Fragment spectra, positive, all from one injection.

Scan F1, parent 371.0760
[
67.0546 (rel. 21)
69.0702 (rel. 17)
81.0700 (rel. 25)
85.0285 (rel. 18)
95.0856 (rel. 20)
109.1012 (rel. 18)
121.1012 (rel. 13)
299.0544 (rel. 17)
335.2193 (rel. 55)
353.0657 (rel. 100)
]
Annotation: C19H15O8+; most likely C19H14O8 as [M+H]+. No structure assigned. Estimated probability 0.70. Retention time: 5.2 min.
Peak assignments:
67.0546 C5H7+
85.0285 C4H5O2+
299.0544 C16H11O6+ loss of C3H4O2
353.0657 C19H13O7+ loss of H2O

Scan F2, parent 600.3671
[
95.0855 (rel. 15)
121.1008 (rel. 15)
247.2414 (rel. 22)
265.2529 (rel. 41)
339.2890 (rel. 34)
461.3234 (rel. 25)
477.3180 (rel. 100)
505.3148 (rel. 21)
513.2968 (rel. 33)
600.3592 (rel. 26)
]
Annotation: By mass alone: 95.0855 C7H11+. Retention time: 6.5 min.

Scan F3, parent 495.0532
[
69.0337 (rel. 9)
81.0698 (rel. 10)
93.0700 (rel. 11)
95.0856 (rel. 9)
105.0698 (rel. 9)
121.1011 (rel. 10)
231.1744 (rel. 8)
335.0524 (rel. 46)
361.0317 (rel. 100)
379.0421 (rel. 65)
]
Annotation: Candidate ion formulas, none certain: C22H16NaO12+, score 0.61. Top candidate: [M+Na]+ of C22H16O12. Under C22H16NaO12+: fragments: 379.0421 C18H12NaO8+, 361.0317 C18H10NaO7+, 335.0524 C17H12NaO6+, 105.0698 C8H9+, 93.0700 C7H9+, 81.0698 C6H9+, 69.0337 C4H5O+. Retention time: 5.2 min.

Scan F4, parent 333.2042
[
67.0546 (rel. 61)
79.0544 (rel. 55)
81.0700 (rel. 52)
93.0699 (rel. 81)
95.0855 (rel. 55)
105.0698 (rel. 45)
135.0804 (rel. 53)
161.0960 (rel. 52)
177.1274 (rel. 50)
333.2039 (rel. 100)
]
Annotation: By mass alone: 135.0804 C9H11O+, 105.0698 C8H9+, 95.0855 C7H11+, 93.0699 C7H9+, 81.0700 C6H9+, 79.0544 C6H7+, 67.0546 C5H7+. Retention time: 6.8 min.

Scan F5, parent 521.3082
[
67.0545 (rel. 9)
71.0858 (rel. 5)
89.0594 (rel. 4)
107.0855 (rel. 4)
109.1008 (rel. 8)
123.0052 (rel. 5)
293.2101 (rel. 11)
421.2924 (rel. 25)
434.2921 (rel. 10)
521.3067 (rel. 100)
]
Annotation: Ion formula probably C27H46NaO8+. This ion alone may not settle the call. Estimated probability 0.69. Retention time: 7.6 min.
Peak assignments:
67.0545 C5H7+
71.0858 C5H11+
107.0855 C8H11+
109.1008 C8H13+
123.0052 C4H4NaO3+
421.2924 C23H42NaO5+
521.3067 C27H46NaO8+ (precursor)

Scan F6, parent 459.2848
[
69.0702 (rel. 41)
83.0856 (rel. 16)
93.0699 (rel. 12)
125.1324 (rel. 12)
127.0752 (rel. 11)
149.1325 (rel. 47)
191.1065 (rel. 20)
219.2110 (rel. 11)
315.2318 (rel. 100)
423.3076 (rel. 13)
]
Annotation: Tentatively the lipid LPA O-19:1 (C22H45O6P, [M+Na]+). This ion alone may not settle the call. Estimated probability 0.51. Retention time: 7.8 min.
Peak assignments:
69.0702 C5H9+
83.0856 C6H11+
93.0699 C7H9+
125.1324 C9H17+
127.0752 C7H11O2+
149.1325 C11H17+
191.1065 C12H15O2+
219.2110 C16H27+
315.2318 C21H31O2+

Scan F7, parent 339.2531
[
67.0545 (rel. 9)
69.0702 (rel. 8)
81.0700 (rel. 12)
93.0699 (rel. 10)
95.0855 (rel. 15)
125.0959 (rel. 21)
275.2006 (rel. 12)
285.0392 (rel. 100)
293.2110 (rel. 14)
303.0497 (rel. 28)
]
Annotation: The ion is C20H35O4+. Some main peaks are unassigned, so the spectrum may be mixed. Retention time: 7.5 min.

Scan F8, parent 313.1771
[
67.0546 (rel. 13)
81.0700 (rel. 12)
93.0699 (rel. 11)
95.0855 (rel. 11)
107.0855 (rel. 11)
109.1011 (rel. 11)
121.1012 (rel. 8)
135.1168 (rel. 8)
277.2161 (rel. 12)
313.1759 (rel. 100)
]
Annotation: By mass alone: 109.1011 C8H13+, 107.0855 C8H11+, 95.0855 C7H11+, 93.0699 C7H9+, 81.0700 C6H9+, 67.0546 C5H7+. Retention time: 5.2 min.

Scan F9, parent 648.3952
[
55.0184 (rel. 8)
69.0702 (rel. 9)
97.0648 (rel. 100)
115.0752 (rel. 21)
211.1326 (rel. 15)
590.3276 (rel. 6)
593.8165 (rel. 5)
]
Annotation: Ion formula probably C32H58NO12+. Estimated probability 0.71. Retention time: 7.6 min.
Peak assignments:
55.0184 C3H3O+
69.0702 C5H9+
97.0648 C6H9O+
115.0752 C6H11O2+
211.1326 C12H19O3+

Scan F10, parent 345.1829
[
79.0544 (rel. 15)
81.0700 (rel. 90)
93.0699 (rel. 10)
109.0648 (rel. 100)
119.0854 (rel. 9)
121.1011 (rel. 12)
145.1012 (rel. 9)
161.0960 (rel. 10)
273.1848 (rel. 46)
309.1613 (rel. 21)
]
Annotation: Precursor loses 2 H2O to 309.1613. By mass alone: 145.1012 C11H13+, 119.0854 C9H11+, 109.0648 C7H9O+, 93.0699 C7H9+, 81.0700 C6H9+, 79.0544 C6H7+. Retention time: 5.6 min.

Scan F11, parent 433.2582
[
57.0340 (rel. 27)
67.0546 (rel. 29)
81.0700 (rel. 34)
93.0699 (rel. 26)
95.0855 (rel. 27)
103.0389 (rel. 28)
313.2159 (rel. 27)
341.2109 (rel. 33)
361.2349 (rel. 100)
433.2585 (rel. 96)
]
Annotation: The ion is C25H37O6+. Estimated probability 0.99. Retention time: 6.5 min.
Peak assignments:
57.0340 C3H5O+
67.0546 C5H7+
81.0700 C6H9+
93.0699 C7H9+
95.0855 C7H11+
103.0389 C4H7O3+
313.2159 C21H29O2+
341.2109 C22H29O3+ loss of C3H8O3
433.2585 C25H37O6+ (precursor)

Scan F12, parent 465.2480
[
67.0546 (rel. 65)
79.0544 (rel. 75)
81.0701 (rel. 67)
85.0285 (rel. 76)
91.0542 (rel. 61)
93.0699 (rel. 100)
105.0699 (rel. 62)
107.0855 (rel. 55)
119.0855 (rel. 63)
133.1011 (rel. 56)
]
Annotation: C25H37O8+; most likely C25H36O8 as [M+H]+. No structure assigned. Estimated probability 0.75. Retention time: 5.1 min.
Peak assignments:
67.0546 C5H7+
79.0544 C6H7+
81.0701 C6H9+
85.0285 C4H5O2+
91.0542 C7H7+
93.0699 C7H9+
105.0699 C8H9+
107.0855 C8H11+
119.0855 C9H11+

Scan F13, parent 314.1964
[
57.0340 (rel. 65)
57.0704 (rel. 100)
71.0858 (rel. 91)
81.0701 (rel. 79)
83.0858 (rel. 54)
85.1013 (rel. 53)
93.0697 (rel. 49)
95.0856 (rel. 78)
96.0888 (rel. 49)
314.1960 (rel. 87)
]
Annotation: Ion formula probably C16H28NO5+. Estimated probability 0.53. Retention time: 6.3 min.
Peak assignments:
57.0340 C3H5O+
57.0704 C4H9+
71.0858 C5H11+
81.0701 C6H9+
83.0858 C6H11+
85.1013 C6H13+
93.0697 C7H9+
95.0856 C7H11+
314.1960 C16H28NO5+ (precursor)

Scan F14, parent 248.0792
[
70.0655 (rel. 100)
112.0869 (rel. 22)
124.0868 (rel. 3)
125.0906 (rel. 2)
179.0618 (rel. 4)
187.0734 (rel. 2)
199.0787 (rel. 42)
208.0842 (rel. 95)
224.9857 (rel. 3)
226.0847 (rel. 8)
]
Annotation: By mass alone: 112.0869 C5H10N3+, 70.0655 C4H8N+. Often a marker: 70.0655 (proline immonium); isomers are possible. Retention time: 3.7 min.

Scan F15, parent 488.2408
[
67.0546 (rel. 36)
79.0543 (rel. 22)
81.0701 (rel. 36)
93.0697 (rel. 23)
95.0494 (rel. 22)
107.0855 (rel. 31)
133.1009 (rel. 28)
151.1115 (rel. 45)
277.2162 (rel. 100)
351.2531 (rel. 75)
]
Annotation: Candidate ion formulas, none certain: C23H39NO8P+, score 0.69. Under C23H39NO8P+: peaks explained: 351.2531 C21H35O4+, 277.2162 C18H29O2+, 151.1115 C10H15O+, 107.0855 C8H11+, 95.0494 C6H7O+, 93.0697 C7H9+, 81.0701 C6H9+, 79.0543 C6H7+, 67.0546 C5H7+. Retention time: 5.5 min.

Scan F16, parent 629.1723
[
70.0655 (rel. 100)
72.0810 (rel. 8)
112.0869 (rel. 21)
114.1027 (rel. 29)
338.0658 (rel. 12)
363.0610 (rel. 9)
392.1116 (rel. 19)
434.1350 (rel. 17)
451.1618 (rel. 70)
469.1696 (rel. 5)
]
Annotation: By mass alone: 114.1027 C5H12N3+, 112.0869 C5H10N3+, 72.0810 C4H10N+, 70.0655 C4H8N+. Often a marker: 70.0655 (proline immonium); isomers are possible. Retention time: 3.9 min.

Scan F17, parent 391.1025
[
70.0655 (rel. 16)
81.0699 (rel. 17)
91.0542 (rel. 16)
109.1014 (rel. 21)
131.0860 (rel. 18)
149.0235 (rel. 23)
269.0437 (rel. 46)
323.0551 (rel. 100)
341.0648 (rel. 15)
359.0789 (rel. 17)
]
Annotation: By mass alone: 109.1014 C8H13+, 91.0542 C7H7+, 81.0699 C6H9+, 70.0655 C4H8N+. Often a marker: 91.0542 (benzyl or tropylium), 70.0655 (proline immonium); isomers are possible. Retention time: 4.0 min.

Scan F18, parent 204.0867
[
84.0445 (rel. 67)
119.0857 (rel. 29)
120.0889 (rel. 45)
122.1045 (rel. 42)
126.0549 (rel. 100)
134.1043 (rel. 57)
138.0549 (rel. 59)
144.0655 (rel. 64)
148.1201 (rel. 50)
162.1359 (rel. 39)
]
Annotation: The ion is C8H14NO5+. Retention time: 5.3 min.

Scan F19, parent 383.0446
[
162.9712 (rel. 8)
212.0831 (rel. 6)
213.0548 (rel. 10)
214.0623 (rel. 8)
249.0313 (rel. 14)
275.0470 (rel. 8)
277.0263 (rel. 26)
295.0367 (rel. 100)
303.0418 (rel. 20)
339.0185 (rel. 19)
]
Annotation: Ion formula probably C18H17Cl2O5+. Estimated probability 0.69. Retention time: 4.0 min.
Peak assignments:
162.9712 C6H5Cl2O+
213.0548 C13H9O3+
249.0313 C13H10ClO3+
275.0470 C15H12ClO3+
277.0263 C14H10ClO4+
295.0367 C14H12ClO5+ loss of C4H5Cl
303.0418 C16H12ClO4+ loss of C2H5ClO
339.0185 C16H13Cl2O4+ loss of C2H4O

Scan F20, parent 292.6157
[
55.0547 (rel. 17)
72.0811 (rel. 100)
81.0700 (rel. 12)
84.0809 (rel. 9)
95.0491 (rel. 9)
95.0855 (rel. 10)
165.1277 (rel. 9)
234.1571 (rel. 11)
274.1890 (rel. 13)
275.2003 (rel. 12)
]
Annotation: By mass alone: 84.0809 C5H10N+, 81.0700 C6H9+, 72.0811 C4H10N+. Retention time: 3.7 min.

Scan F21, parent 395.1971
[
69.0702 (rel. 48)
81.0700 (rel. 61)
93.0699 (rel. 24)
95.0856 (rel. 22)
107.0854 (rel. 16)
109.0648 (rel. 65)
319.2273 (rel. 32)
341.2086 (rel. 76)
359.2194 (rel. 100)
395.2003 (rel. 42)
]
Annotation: Precursor loses HCl to 359.2194. By mass alone: 109.0648 C7H9O+, 107.0854 C8H11+, 95.0856 C7H11+, 93.0699 C7H9+, 81.0700 C6H9+, 69.0702 C5H9+. Retention time: 6.9 min.

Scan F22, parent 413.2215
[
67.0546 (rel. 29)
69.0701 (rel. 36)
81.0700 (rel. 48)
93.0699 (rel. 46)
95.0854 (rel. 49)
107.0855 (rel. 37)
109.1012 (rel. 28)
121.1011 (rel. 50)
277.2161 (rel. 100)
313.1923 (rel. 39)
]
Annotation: By mass alone: 109.1012 C8H13+, 107.0855 C8H11+, 95.0854 C7H11+, 93.0699 C7H9+, 81.0700 C6H9+, 69.0701 C5H9+, 67.0546 C5H7+. Candidate ion formulas, none certain: C19H33N4O4S+, score 0.37. Retention time: 7.0 min.

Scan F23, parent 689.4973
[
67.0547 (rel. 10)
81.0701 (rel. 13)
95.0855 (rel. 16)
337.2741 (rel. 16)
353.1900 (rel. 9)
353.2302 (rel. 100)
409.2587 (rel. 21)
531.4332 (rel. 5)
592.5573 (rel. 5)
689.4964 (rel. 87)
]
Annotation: C39H70NaO8+; most likely C39H70O8 as [M+Na]+. No structure assigned. Estimated probability 0.85. Retention time: 8.4 min.
Peak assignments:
67.0547 C5H7+
81.0701 C6H9+
95.0855 C7H11+
337.2741 C21H37O3+
353.2302 C18H34NaO5+
409.2587 C23H37O6+
689.4964 C39H70NaO8+ (precursor)

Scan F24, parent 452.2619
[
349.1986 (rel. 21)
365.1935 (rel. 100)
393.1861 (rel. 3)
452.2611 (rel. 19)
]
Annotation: Ion formula probably C22H39NNaO7+. This ion alone may not settle the call. Estimated probability 0.75. Retention time: 3.7 min.
Peak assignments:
349.1986 C18H30NaO5+
365.1935 C18H30NaO6+ loss of C4H9NO
452.2611 C22H39NNaO7+ (precursor)

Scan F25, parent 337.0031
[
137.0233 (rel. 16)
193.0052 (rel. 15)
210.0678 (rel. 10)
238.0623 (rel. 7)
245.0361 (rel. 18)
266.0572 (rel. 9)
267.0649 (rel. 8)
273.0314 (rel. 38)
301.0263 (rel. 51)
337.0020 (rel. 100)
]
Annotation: Ion formula probably C16H11Cl2O4+. Estimated probability 0.69. Retention time: 4.0 min.
Peak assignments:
137.0233 C7H5O3+
193.0052 C10H6ClO2+
210.0678 C14H10O2+•
238.0623 C15H10O3+•
245.0361 C14H10ClO2+ loss of C2HClO2
267.0649 C16H11O4+ loss of Cl2
273.0314 C15H10ClO3+ loss of CHClO
301.0263 C16H10ClO4+ loss of HCl
337.0020 C16H11Cl2O4+ (precursor)

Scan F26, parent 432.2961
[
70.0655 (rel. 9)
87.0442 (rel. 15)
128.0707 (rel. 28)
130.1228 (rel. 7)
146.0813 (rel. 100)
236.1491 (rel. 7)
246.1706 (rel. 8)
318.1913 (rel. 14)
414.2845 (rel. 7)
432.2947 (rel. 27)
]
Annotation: Ion formula probably C22H42NO7+. A better scan would help confirm this. Estimated probability 0.74. Retention time: 4.0 min.
Peak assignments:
70.0655 C4H8N+
87.0442 C4H7O2+
128.0707 C6H10NO2+
130.1228 C7H16NO+
146.0813 C6H12NO3+
236.1491 C10H22NO5+
246.1706 C12H24NO4+
318.1913 C15H28NO6+
414.2845 C22H40NO6+ loss of H2O
432.2947 C22H42NO7+ (precursor)

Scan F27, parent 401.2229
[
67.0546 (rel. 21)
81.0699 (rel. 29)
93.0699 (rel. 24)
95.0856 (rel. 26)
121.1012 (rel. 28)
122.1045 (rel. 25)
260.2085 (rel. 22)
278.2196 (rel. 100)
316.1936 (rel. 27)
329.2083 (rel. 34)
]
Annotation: By mass alone: 95.0856 C7H11+, 93.0699 C7H9+, 81.0699 C6H9+, 67.0546 C5H7+. Retention time: 7.8 min.

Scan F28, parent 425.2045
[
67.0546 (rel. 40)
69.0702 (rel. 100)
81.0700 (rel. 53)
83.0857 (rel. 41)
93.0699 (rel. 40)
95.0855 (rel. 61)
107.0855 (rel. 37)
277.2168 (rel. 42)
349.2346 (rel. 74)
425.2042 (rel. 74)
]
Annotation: By mass alone: 107.0855 C8H11+, 95.0855 C7H11+, 93.0699 C7H9+, 83.0857 C6H11+, 81.0700 C6H9+, 69.0702 C5H9+, 67.0546 C5H7+. Retention time: 6.7 min.

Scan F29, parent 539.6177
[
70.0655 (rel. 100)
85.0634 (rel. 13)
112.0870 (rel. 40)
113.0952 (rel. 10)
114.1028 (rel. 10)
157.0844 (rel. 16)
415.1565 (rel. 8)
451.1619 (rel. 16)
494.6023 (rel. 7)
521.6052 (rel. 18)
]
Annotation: By mass alone: 114.1028 C5H12N3+, 112.0870 C5H10N3+, 70.0655 C4H8N+. Often a marker: 70.0655 (proline immonium); isomers are possible. Retention time: 3.9 min.

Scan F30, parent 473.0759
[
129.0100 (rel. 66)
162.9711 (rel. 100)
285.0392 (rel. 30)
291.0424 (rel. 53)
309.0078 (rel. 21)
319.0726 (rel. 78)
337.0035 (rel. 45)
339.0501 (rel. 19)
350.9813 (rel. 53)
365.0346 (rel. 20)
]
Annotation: Unassigned. Retention time: 5.0 min.

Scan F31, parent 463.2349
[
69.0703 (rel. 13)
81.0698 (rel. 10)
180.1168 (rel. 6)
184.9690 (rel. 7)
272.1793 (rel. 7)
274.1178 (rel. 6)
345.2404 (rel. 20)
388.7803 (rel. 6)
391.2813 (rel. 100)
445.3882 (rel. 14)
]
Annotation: By mass alone: 81.0698 C6H9+, 69.0703 C5H9+. Retention time: 8.2 min.

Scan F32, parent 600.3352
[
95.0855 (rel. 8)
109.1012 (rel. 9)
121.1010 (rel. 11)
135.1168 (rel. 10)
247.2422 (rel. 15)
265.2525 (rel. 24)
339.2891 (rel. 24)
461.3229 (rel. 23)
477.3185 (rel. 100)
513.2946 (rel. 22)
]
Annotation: By mass alone: 109.1012 C8H13+, 95.0855 C7H11+. Retention time: 6.4 min.

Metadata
Source given for the study: environmental samples
Instrument: Q Exactive
Sample: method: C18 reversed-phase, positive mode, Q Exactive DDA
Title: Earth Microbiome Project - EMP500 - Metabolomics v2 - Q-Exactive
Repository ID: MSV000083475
